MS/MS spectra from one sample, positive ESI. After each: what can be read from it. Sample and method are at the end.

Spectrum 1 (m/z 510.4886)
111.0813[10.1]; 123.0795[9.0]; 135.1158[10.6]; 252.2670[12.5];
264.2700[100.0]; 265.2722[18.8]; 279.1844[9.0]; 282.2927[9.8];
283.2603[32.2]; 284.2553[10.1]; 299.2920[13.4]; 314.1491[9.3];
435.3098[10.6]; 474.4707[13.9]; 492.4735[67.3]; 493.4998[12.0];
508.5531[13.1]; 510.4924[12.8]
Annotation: Ion formula C32H64NO3+; adduct and structure open. Observed at 13.1 min.

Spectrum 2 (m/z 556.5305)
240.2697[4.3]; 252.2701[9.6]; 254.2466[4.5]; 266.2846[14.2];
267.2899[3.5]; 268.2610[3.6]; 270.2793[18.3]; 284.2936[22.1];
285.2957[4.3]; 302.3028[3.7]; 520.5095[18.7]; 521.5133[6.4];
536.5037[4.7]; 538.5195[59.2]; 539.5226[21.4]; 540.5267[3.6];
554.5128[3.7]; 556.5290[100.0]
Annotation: Likely the lipid Cer 34:0;O3 (C34H69NO4, [M+H]+). Estimated probability 0.85. Observed at 13.1 min.
Annotated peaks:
m/z 254.2466 C16H32NO+
m/z 270.2793 C17H36NO+
m/z 284.2936 C18H38NO+
m/z 302.3028 C18H40NO2+
m/z 538.5195 C34H68NO3+ (loss of H2O)
m/z 556.5290 C34H70NO4+ precursor

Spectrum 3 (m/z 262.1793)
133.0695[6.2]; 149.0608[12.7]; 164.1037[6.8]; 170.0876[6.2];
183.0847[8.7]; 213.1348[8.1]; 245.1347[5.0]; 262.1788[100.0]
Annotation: Tentative composition C16H24NO2+. This scan alone may not settle the call. Observed at 13.1 min.

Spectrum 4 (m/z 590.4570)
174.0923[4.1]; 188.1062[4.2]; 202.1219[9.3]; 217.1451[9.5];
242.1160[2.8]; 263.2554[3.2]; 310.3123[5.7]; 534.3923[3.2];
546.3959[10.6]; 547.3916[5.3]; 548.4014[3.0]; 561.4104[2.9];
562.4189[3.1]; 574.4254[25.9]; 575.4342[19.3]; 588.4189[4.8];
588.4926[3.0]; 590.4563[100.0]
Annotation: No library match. No confident formula. Mass differences fit C4H8 to 534.3923. Observed at 13.2 min.

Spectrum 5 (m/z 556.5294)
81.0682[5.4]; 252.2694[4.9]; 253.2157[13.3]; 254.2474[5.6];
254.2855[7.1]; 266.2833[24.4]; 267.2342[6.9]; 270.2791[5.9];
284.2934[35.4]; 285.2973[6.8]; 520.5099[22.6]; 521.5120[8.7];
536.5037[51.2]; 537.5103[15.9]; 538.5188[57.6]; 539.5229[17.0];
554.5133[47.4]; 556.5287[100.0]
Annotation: C34H70NO4+; most likely C34H69NO4 as [M+H]+. No structure assigned. Estimated probability 0.97. Observed at 13.2 min.
Annotated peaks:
m/z 253.2157 C16H29O2+
m/z 254.2474 C16H32NO+
m/z 266.2833 C18H36N+
m/z 270.2791 C17H36NO+
m/z 284.2934 C18H38NO+
m/z 538.5188 C34H68NO3+ (loss of H2O)
m/z 556.5287 C34H70NO4+ precursor

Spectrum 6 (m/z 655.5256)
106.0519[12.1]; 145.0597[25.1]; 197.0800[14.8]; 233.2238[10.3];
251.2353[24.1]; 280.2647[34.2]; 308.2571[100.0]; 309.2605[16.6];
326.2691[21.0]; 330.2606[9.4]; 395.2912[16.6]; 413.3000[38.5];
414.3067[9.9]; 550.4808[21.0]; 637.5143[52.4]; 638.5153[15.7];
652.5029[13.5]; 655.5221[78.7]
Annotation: C37H71N2O7+; most likely C37H70N2O7 as [M+H]+. No structure assigned. Likely class: Carboxylic acids and derivatives. Estimated probability 0.97. Observed at 13.2 min.
Annotated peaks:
m/z 106.0519 C6H6N2+•
m/z 145.0597 C5H9N2O3+
m/z 197.0800 C10H13O4+
m/z 251.2353 C17H31O+
m/z 308.2571 C19H34NO2+
m/z 326.2691 C19H36NO3+
m/z 413.3000 C22H41N2O5+
m/z 550.4808 C34H64NO4+
m/z 637.5143 C37H69N2O6+ (loss of H2O)
m/z 655.5221 C37H71N2O7+ precursor
Candidates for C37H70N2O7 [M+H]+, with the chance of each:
CC(C)CCCCCCCCCCCC(=O)OC(CCCCCCCCCCCC(C)C)CC(=O)NCC(=O)NC(CO)C(=O)O, p=30%
NAGlySer 15:0/17:0, CCCCCCCCCCCCCCC(=O)OC(CCCCCCCC)CCCCCCCC(=O)NCC(=O)NC(CO)C(=O)O, p=5%
not listed, p=65%

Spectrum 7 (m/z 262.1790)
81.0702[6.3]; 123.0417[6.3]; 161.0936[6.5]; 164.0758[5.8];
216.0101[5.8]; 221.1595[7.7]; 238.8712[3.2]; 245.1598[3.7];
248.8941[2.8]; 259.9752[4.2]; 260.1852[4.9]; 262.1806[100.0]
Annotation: Tentative composition C16H24NO2+. This scan alone may not settle the call. Observed at 13.2 min.

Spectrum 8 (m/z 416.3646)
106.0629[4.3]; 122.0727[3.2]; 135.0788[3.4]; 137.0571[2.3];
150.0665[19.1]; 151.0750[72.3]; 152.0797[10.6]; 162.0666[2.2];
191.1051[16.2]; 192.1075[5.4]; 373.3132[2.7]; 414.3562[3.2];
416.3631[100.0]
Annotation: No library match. Candidate ion formulas, none certain: C24H51NO2P+ (score 0.18, explains 48%). Observed at 13.2 min.

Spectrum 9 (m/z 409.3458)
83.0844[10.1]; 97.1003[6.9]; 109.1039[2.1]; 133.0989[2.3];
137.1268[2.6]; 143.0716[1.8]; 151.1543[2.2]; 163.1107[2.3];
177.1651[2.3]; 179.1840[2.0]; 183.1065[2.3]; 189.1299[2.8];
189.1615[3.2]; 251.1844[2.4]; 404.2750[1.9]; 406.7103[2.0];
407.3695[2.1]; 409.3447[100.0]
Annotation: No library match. No confident formula. By mass alone: 97.1003 C7H13+. Observed at 13.2 min.

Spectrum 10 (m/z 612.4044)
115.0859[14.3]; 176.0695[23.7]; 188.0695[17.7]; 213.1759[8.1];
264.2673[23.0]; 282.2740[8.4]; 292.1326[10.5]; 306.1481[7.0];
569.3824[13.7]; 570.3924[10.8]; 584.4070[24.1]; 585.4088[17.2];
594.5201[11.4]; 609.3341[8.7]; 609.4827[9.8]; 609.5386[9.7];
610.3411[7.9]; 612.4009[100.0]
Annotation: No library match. No confident formula. Mass differences fit CO to 584.4070, C2H2O to 570.3924. By mass alone: 115.0859 C5H11N2O+. Observed at 13.2 min.

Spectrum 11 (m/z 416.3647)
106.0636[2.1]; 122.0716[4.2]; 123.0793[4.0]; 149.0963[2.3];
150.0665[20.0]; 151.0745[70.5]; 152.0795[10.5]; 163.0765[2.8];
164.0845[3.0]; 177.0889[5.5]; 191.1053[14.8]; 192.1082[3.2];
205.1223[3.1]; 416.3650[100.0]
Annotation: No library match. Candidate ion formulas, none certain: C24H51NO2P+ (score 0.12, explains 60%). Observed at 13.2 min.

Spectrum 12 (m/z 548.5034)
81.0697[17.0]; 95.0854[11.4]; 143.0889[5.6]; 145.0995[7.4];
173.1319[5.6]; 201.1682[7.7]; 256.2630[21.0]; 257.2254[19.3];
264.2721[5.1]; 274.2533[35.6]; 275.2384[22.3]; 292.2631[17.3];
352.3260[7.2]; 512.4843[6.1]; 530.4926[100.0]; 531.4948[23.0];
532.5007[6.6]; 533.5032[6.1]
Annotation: Tentative composition C35H66NO3+. This scan alone may not settle the call. Estimated probability 0.75. Observed at 13.2 min.
Annotated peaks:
m/z 81.0697 C6H9+
m/z 95.0854 C7H11+
m/z 173.1319 C13H17+
m/z 256.2630 C16H34NO+
m/z 257.2254 C19H29+
m/z 292.2631 C19H34NO+
m/z 530.4926 C35H64NO2+ (loss of H2O)

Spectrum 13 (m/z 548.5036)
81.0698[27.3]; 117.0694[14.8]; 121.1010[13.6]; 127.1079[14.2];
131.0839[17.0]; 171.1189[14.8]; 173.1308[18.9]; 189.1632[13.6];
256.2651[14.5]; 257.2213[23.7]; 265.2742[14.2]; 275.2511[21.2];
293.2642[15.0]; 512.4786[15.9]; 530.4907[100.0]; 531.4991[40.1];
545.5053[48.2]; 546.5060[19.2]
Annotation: Tentative composition C35H66NO3+. Estimated probability 0.77. Observed at 13.3 min.
Annotated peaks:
m/z 81.0698 C6H9+
m/z 117.0694 C9H9+
m/z 121.1010 C9H13+
m/z 189.1632 C14H21+
m/z 512.4786 C35H62NO+ (loss of 2 H2O)
m/z 530.4907 C35H64NO2+ (loss of H2O)
m/z 531.4991 C35H65NO2+•

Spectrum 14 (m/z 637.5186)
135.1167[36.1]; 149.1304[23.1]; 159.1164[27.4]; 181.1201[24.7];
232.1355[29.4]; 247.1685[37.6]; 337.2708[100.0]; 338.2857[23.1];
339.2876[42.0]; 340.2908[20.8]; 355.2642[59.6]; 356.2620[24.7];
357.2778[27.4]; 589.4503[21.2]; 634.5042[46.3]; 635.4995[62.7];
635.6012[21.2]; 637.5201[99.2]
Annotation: Tentative composition C42H69O4+. Observed at 13.3 min.

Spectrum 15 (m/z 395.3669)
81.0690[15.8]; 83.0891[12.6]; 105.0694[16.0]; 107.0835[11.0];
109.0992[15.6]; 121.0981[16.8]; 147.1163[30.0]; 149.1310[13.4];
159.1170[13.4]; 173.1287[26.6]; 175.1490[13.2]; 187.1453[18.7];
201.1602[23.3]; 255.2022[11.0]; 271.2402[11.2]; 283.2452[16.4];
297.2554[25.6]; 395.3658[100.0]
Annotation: Ion formula C29H47+; adduct and structure open. Observed at 13.3 min.

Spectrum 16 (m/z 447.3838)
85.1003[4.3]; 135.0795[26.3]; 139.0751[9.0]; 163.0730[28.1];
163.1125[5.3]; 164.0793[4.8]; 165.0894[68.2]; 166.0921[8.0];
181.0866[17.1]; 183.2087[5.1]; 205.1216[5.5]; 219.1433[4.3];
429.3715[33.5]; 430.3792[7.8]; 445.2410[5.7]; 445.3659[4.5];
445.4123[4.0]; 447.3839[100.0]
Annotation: Ion formula C29H51O3+; adduct and structure open. This scan alone may not settle the call. Estimated probability 0.90. Observed at 13.3 min.
Annotated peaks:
m/z 85.1003 C6H13+
m/z 135.0795 C9H11O+
m/z 139.0751 C8H11O2+
m/z 165.0894 C10H13O2+
m/z 205.1216 C13H17O2+
m/z 429.3715 C29H49O2+ (loss of H2O)
m/z 430.3792 C29H50O2+•
m/z 447.3839 C29H51O3+ precursor
Candidates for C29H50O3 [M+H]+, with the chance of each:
Tocopherylquinone, CC1=C(C)C(=O)C(CCC(C)(O)CCCC(C)CCCC(C)CCCC(C)C)=C(C)C1=O, p=26%
Cc1c(O)c(C)c2c(c1CO)OC(C)(CCCC(C)CCCC(C)CCCC(C)C)CC2, p=10%
Cc1c(C)c2c(c(C)c1O)CCC(C)(CCCC(C)CCCC(C)CCC(O)C(C)C)O2, p=5%
Cc1c(C)c2c(c(C)c1O)CCC(C)(CCCC(C)CC(O)CC(C)CCCC(C)C)O2, p=4%
13-hydroxy-alpha-tocopherol, Cc1c(C)c2c(c(C)c1O)CCC(C)(CCCC(C)CCCC(C)CCCC(C)CO)O2, p=4%
not listed, p=51%

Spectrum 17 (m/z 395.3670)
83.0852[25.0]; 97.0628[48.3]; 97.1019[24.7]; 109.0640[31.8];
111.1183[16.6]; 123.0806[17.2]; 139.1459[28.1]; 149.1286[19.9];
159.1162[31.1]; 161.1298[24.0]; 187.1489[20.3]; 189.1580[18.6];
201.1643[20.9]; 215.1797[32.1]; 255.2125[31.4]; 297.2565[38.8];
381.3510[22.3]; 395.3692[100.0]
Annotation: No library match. No confident formula. By mass alone: 159.1162 C12H15+, 123.0806 C8H11O+, 83.0852 C6H11+. Observed at 13.3 min.

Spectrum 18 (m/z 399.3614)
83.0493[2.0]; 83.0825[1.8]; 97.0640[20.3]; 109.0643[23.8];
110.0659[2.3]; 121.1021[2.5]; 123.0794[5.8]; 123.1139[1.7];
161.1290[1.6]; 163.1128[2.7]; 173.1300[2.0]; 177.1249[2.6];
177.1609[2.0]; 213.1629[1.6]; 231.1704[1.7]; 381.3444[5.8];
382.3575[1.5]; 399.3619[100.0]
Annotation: C28H47O+; most likely C28H46O as [M+H]+. No structure assigned. Likely class: Steroids and steroid derivatives. This scan alone may not settle the call. Estimated probability 0.92. Observed at 13.3 min.
Annotated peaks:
m/z 83.0493 C5H7O+
m/z 97.0640 C6H9O+
m/z 109.0643 C7H9O+
m/z 123.0794 C8H11O+
m/z 213.1629 C16H21+
m/z 399.3619 C28H47O+ precursor
Candidates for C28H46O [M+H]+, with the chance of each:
campest-4-en-3-one, CC(C)C(C)CCC(C)C1CCC2C3CCC4=CC(=O)CCC4(C)C3CCC12C, p=43%
CCC(C)CCCC(C)C1CCC2C3CCC4=CC(=O)CCC4(C)C3CCC12C, p=9%
CCC(CCCC1CCC2C3CCC4=CC(=O)CCC4(C)C3CCC12C)C(C)C, p=4%
CC(C)CCCC(C)C1CCC2C3C(C)CC4=CC(=O)CCC4(C)C3CCC12C, p=4%
CC(C)CCCC(C)C1CCC2C3CC(C)C4=CC(=O)CCC4(C)C3CCC12C, p=4%
not listed, p=36%

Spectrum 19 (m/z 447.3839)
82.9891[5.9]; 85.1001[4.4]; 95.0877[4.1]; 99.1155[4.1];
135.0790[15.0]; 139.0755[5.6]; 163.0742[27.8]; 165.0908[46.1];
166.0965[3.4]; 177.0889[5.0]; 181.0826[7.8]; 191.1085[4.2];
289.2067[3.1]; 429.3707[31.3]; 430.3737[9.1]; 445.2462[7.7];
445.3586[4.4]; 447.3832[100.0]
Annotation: Tentative composition C29H51O3+. This scan alone may not settle the call. Estimated probability 0.82. Observed at 13.3 min.
Annotated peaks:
m/z 85.1001 C6H13+
m/z 99.1155 C7H15+
m/z 135.0790 C9H11O+
m/z 139.0755 C8H11O2+
m/z 163.0742 C10H11O2+
m/z 165.0908 C10H13O2+
m/z 429.3707 C29H49O2+ (loss of H2O)
m/z 447.3832 C29H51O3+ precursor
Candidates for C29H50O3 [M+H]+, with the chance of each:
Tocopherylquinone, CC1=C(C)C(=O)C(CCC(C)(O)CCCC(C)CCCC(C)CCCC(C)C)=C(C)C1=O, p=33%
CCCCCCCCCCCCCCCCC(C)(O)CCC1=C(C)C(=O)C(C)=C(C)C1=O, p=4%
13-hydroxy-alpha-tocopherol, Cc1c(C)c2c(c(C)c1O)CCC(C)(CCCC(C)CCCC(C)CCCC(C)CO)O2, p=4%
not listed, p=59%

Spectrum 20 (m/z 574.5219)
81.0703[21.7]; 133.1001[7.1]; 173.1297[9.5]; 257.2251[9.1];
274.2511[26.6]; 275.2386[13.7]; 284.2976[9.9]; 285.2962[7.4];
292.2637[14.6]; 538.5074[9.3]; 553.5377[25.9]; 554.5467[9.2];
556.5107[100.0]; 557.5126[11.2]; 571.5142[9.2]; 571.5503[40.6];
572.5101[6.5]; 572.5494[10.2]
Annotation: Ion formula C37H68NO3+; adduct and structure open. This scan alone may not settle the call. Observed at 13.4 min.

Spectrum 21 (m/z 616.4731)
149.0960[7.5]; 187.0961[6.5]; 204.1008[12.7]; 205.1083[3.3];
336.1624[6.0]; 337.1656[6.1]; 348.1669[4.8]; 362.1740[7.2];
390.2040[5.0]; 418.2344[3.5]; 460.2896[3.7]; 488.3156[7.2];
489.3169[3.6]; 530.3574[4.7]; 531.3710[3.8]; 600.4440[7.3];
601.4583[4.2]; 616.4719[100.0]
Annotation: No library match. No confident formula. By mass alone: 149.0960 C10H13O+. Observed at 13.4 min.

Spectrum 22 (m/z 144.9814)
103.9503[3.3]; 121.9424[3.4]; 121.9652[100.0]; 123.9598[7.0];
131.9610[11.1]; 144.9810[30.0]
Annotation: Likely inorganic or metal-containing ion. Estimated probability 0.80. Observed at 13.4 min.

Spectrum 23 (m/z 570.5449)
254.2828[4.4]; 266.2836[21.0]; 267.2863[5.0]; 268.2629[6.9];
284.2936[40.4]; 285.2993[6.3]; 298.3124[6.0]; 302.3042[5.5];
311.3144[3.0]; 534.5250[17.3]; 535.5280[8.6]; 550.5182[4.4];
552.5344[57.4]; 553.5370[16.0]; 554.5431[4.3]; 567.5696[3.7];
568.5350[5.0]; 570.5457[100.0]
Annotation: A weak lead: Cer 35:0;O3, C35H71NO4, [M+H]+. Estimated probability 0.51. Observed at 13.5 min.
Annotated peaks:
m/z 254.2828 C17H36N+
m/z 266.2836 C18H36N+
m/z 268.2629 C17H34NO+
m/z 284.2936 C18H38NO+
m/z 302.3042 C18H40NO2+
m/z 534.5250 C35H68NO2+ (loss of 2 H2O)
m/z 552.5344 C35H70NO3+ (loss of H2O)
m/z 570.5457 C35H72NO4+ precursor

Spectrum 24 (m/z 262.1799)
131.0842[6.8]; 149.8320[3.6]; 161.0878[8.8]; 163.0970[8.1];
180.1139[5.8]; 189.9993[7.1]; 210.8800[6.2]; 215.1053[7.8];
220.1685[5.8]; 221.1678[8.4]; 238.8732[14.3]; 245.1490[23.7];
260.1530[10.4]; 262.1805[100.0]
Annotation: Tentative composition C16H24NO2+. Observed at 13.5 min.

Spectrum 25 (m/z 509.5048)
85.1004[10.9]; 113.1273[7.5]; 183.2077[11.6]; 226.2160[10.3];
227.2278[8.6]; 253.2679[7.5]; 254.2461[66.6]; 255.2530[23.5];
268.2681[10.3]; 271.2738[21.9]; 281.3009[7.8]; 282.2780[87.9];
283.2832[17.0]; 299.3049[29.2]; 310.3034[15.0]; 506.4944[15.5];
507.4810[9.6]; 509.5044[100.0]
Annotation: C32H65N2O2+; most likely C32H64N2O2 as [M+H]+. No structure assigned. Likely class: Fatty Acyls. This scan alone may not settle the call. Estimated probability 0.84. Observed at 13.5 min.
Annotated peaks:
m/z 85.1004 C6H13+
m/z 226.2160 C14H28NO+
m/z 254.2461 C16H32NO+
m/z 271.2738 C16H35N2O+
m/z 282.2780 C18H36NO+
m/z 299.3049 C18H39N2O+
m/z 509.5044 C32H65N2O2+ precursor
Candidates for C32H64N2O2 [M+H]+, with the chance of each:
N-[2-(tetradecanoylamino)ethyl]hexadecanamide, CCCCCCCCCCCCCCCC(=O)NCCNC(=O)CCCCCCCCCCCCC, p=41%
not listed, p=59%

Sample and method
Organism: Mus musculus
MS platform: Bruker impact HD (Q-TOF)
Preparation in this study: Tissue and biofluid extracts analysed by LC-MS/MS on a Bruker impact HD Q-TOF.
This injection: time: embryonic day 17.5
Title: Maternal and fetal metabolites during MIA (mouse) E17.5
